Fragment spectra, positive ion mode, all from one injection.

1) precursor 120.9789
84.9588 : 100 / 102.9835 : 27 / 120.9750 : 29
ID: Reads as inorganic or metal-containing ion. Observed at 5.9 min.

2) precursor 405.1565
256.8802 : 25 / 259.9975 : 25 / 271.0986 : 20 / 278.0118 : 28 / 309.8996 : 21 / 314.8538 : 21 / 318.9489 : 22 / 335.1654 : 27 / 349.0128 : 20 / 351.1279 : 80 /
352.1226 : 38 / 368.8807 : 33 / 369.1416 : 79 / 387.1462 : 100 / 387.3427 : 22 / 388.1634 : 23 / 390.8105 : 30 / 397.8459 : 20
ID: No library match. No formula scored well. Mass differences fit H2O to 387.1462, 3 H2O to 351.1279. Observed at 5.9 min.

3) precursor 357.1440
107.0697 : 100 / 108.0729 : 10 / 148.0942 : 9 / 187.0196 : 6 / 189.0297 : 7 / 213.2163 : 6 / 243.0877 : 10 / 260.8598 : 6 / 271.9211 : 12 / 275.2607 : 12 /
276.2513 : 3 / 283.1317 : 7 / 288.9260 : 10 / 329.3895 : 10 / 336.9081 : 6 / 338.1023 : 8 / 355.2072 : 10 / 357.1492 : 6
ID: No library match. Candidate ion formulas, none certain: C19H21N2O5+ (score 0.22, explains 37%). Small ions: 107.0697 C4H11O3+. Observed at 6.0 min.

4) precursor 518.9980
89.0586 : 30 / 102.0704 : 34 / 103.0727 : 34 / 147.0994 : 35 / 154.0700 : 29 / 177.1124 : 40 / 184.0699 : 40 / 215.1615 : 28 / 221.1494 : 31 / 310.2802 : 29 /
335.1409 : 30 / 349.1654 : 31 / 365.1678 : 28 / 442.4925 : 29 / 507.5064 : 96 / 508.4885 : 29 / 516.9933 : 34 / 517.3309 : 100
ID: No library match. No formula scored well. Small ions: 89.0586 C4H9O2+. Possible markers: 89.0586 (polyethylene glycol unit). Observed at 6.0 min.

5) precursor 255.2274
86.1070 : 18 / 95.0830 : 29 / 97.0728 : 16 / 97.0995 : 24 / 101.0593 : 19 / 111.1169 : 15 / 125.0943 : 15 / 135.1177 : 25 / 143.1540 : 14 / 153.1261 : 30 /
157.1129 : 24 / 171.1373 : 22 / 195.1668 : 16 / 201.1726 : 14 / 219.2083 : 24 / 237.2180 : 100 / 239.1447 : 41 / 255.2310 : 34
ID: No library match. No formula scored well. Mass differences fit H2O to 237.2180, 2 H2O to 219.2083. Small ions: 97.0995 C7H13+. Observed at 6.0 min.

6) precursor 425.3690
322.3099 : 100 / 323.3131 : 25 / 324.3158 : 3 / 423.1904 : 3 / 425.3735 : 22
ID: Tentatively CCCCCCCCC=CCCCCCCCC(=O)NCCC[N+](C)(C)CC(=O)[O-] or a related isomer (C25H48N2O3, [M+H]+). Observed at 6.0 min.
Peak formulas, by exact mass: m/z 425.3735 C25H49N2O3+ (precursor); m/z 322.3099 C21H40NO+
Possible structures for C25H48N2O3 [M+H]+ (probability): CCCCCCCCC=CCCCCCCCC(=O)NCCC[N+](C)(C)CC(=O)[O-] 0.69; other 0.31

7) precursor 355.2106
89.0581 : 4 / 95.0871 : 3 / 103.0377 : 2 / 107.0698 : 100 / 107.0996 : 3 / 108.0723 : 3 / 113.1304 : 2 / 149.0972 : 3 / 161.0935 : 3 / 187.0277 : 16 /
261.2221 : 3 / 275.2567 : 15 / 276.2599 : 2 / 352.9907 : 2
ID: [M+H]+ of C16H34O6S; probably 2-(2-dodecoxyethoxy)ethyl hydrogen sulfate, CCCCCCCCCCCCOCCOCCOS(=O)(=O)O or a near isomer. Likely class: Organic sulfuric acids and derivatives. Observed at 6.0 min.
Peak formulas, by exact mass: m/z 275.2567 C16H35O3+ loss of SO3; m/z 187.0277 C4H11O6S+; m/z 107.0698 C4H11O3+; m/z 89.0581 C4H9O2+
Possible structures for C16H34O6S [M+H]+ (probability): 2-(2-dodecoxyethoxy)ethyl hydrogen sulfate, CCCCCCCCCCCCOCCOCCOS(=O)(=O)O 0.74; other 0.26

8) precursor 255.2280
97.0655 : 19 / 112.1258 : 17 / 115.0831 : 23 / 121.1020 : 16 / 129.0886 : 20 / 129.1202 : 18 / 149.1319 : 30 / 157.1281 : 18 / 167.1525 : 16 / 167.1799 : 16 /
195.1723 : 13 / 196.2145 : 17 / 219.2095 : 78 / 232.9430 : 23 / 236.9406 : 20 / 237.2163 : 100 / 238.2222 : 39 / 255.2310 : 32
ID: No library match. No formula scored well. Mass differences fit H2O to 237.2163. Observed at 6.0 min.

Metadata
Sample origin: Homo sapiens
Acquired on: maXis
Sample metadata: extract: ethanol-water 1:1; material: facial skin swab; method: C18 reverse phase, ESI positive, maXis; clinical group: healthy
Title: Shiseido skin samples
